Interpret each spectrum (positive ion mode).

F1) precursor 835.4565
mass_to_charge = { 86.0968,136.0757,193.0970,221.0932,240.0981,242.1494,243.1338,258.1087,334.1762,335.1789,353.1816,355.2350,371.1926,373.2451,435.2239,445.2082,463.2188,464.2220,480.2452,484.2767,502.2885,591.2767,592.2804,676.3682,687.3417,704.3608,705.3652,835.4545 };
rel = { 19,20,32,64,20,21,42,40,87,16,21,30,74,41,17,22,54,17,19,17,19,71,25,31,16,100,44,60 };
label = ["C5H12N+","C8H10NO+","C10H13N2O2+","C11H13N2O3+","C10H14N3O4+","C11H20N3O3+","C11H19N2O4+","C10H16N3O5+","C17H24N3O4+","","","","","","","","","","","","C22H40N5O8+","C27H39N6O9+","","","","C33H50N7O10+","","C39H63N8O12+ precursor"]
Assignment: C39H63N8O12+; most likely C39H62N8O12 as [M+H]+. No structure assigned. Likely class: Carboxylic acids and derivatives. Eluted at 4.5 min.

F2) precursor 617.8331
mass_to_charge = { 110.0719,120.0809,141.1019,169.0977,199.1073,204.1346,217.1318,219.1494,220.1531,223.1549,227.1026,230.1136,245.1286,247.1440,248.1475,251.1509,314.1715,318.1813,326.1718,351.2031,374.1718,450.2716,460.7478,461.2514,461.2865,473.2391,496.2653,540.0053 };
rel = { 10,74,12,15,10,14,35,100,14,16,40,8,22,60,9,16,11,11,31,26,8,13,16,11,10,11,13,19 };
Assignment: By mass alone: 169.0977 C8H13N2O2+, 120.0809 C8H10N+. Formula: undetermined. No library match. Eluted at 4.5 min.

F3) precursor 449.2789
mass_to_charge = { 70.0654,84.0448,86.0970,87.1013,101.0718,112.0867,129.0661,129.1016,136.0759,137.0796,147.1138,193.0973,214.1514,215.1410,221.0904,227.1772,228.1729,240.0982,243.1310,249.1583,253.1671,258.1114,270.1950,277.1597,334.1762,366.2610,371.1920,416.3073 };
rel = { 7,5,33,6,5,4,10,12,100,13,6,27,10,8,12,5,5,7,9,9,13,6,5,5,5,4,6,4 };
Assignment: By mass alone: 136.0759 C8H10NO+, 129.0661 C5H9N2O2+, 86.0970 C5H12N+, 84.0448 C4H6NO+, 70.0654 C4H8N+. Formula: undetermined. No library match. Eluted at 4.5 min.

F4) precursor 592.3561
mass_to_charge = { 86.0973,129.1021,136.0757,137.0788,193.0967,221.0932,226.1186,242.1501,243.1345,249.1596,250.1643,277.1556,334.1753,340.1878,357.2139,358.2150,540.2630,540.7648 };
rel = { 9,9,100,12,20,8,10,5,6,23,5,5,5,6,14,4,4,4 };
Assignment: By mass alone: 136.0757 C8H10NO+, 129.1021 C6H13N2O+. Formula: undetermined. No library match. Eluted at 4.5 min.

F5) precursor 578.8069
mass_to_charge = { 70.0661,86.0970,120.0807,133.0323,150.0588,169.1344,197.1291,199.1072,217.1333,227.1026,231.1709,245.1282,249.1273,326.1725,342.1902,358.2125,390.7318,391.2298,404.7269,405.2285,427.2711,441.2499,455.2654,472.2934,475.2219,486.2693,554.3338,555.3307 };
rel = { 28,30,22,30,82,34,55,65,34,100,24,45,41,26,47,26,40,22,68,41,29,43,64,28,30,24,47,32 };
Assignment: By mass alone: 120.0807 C8H10N+, 86.0970 C5H12N+. Formula: undetermined. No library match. Eluted at 4.6 min.

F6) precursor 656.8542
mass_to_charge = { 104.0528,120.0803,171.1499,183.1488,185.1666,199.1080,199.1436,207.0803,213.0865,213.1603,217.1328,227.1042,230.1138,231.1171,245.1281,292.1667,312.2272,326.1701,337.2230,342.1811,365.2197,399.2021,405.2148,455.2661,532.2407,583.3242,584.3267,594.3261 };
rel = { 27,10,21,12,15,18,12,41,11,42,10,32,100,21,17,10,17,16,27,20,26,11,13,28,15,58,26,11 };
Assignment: By mass alone: 171.1499 C9H19N2O+, 120.0803 C8H10N+. Formula: undetermined. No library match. Eluted at 4.6 min.

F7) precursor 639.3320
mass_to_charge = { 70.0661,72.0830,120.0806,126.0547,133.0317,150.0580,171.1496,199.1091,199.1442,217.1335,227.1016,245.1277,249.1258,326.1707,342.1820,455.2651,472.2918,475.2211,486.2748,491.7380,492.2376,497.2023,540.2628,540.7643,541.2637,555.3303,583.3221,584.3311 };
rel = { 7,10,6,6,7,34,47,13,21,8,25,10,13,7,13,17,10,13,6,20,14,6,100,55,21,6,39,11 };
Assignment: By mass alone: 171.1496 C9H19N2O+, 126.0547 C6H8NO2+, 120.0806 C8H10N+. Formula: undetermined. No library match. Eluted at 4.7 min.

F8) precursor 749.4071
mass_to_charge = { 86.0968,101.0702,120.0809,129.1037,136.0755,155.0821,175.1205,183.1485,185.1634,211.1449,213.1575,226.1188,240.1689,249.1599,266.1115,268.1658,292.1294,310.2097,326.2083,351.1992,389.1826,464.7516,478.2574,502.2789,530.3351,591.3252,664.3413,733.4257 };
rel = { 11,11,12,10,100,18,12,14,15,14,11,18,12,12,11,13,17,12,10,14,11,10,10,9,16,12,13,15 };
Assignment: By mass alone: 155.0821 C7H11N2O2+, 136.0755 C8H10NO+, 120.0809 C8H10N+, 86.0968 C5H12N+. Formula: undetermined. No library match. Eluted at 4.7 min.

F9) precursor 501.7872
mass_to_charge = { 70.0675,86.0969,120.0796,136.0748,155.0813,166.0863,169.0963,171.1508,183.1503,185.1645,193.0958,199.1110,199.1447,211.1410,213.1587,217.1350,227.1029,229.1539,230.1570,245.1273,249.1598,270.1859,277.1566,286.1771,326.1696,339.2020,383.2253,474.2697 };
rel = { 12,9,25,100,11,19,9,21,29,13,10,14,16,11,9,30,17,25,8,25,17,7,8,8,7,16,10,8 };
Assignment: By mass alone: 155.0813 C7H11N2O2+, 86.0969 C5H12N+. Formula: undetermined. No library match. Eluted at 4.7 min.

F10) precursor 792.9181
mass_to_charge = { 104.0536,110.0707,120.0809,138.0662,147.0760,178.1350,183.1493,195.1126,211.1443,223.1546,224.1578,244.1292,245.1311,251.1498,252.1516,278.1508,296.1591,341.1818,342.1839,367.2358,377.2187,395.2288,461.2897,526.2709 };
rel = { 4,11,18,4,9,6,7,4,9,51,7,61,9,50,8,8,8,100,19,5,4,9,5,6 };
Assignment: By mass alone: 147.0760 C5H11N2O3+, 120.0809 C8H10N+. Formula: undetermined. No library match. Eluted at 4.8 min.

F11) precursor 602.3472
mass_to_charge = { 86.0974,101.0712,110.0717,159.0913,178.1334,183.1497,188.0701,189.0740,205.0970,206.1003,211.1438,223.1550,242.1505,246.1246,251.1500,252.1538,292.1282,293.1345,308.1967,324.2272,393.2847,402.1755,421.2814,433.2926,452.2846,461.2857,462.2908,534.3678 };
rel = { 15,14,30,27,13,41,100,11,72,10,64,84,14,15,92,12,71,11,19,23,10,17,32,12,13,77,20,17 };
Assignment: By mass alone: 159.0913 C10H11N2+, 101.0712 C4H9N2O+. Formula: undetermined. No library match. Eluted at 4.8 min.

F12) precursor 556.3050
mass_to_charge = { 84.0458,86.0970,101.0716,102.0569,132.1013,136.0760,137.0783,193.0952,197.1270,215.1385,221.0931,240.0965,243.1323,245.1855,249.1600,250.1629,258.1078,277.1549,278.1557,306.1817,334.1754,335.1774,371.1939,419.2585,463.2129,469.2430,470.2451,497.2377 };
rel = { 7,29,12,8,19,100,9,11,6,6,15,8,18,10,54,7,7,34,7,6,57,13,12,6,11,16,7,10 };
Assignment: By mass alone: 136.0760 C8H10NO+, 101.0716 C4H9N2O+, 86.0970 C5H12N+. Formula: undetermined. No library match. Eluted at 4.9 min.

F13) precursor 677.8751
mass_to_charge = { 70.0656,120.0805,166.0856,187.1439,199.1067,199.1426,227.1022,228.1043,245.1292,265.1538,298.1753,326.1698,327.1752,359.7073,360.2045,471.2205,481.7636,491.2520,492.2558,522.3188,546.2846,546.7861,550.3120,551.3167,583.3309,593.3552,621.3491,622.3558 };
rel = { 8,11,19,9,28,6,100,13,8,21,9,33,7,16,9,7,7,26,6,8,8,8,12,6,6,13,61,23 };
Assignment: By mass alone: 120.0805 C8H10N+, 70.0656 C4H8N+. Formula: undetermined. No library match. Eluted at 4.9 min.

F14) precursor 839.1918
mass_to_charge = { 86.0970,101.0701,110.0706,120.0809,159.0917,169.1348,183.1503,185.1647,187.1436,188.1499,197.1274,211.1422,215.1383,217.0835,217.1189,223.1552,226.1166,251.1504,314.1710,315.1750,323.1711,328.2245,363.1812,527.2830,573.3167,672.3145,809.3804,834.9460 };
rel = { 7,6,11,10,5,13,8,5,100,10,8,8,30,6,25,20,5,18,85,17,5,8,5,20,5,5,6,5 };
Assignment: By mass alone: 159.0917 C10H11N2+, 120.0809 C8H10N+, 86.0970 C5H12N+. Formula: undetermined. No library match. Eluted at 4.9 min.

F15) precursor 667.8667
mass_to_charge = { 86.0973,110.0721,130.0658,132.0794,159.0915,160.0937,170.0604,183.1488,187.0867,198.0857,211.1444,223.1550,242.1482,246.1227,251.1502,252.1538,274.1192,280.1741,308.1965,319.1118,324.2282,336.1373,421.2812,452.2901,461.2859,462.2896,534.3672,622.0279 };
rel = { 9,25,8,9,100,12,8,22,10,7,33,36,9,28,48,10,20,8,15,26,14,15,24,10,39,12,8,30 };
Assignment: By mass alone: 159.0915 C10H11N2+, 130.0658 C9H8N+. Formula: undetermined. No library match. Eluted at 5.0 min.

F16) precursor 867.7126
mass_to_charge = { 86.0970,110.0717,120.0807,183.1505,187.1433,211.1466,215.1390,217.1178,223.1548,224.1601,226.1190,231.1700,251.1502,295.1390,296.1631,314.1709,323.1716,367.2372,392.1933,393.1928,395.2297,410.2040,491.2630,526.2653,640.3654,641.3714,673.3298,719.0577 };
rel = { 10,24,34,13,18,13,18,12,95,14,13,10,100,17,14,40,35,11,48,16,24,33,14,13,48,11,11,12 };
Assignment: By mass alone: 120.0807 C8H10N+, 110.0717 C5H8N3+, 86.0970 C5H12N+. Formula: undetermined. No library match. Eluted at 5.0 min.

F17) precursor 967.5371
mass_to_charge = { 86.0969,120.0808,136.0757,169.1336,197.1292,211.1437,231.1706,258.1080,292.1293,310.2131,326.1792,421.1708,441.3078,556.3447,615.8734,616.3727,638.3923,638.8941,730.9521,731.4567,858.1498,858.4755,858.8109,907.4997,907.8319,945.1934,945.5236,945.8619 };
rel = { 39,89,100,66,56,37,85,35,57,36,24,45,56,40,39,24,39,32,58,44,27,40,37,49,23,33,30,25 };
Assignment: By mass alone: 169.1336 C9H17N2O+, 136.0757 C8H10NO+, 120.0808 C8H10N+, 86.0969 C5H12N+. Formula: undetermined. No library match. Eluted at 5.1 min.

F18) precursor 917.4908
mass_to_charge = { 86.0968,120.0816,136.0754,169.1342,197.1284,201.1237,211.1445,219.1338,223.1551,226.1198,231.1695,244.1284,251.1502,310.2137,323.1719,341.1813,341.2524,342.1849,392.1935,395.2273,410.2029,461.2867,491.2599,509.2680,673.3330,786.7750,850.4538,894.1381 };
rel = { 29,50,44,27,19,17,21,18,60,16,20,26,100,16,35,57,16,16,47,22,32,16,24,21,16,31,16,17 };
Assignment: By mass alone: 169.1342 C9H17N2O+, 86.0968 C5H12N+. Formula: undetermined. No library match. Eluted at 5.1 min.

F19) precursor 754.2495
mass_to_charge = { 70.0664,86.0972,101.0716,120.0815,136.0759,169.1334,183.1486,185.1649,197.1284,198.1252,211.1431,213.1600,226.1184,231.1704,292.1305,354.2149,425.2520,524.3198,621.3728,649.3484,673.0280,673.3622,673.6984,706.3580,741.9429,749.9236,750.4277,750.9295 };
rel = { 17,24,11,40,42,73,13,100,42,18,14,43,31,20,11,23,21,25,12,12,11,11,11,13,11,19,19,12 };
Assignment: By mass alone: 136.0759 C8H10NO+, 120.0815 C8H10N+, 101.0716 C4H9N2O+. Formula: undetermined. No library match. Eluted at 5.2 min.

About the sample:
Source given for the study: food metagenome
MS platform: maXis
Study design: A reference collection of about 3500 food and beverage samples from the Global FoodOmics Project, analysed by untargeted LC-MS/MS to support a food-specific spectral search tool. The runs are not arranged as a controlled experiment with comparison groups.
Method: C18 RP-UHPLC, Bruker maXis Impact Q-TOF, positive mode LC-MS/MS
Extract: ethanol
Material: food and beverage
Project: Global Foodomics dataset 3500
Tags: food
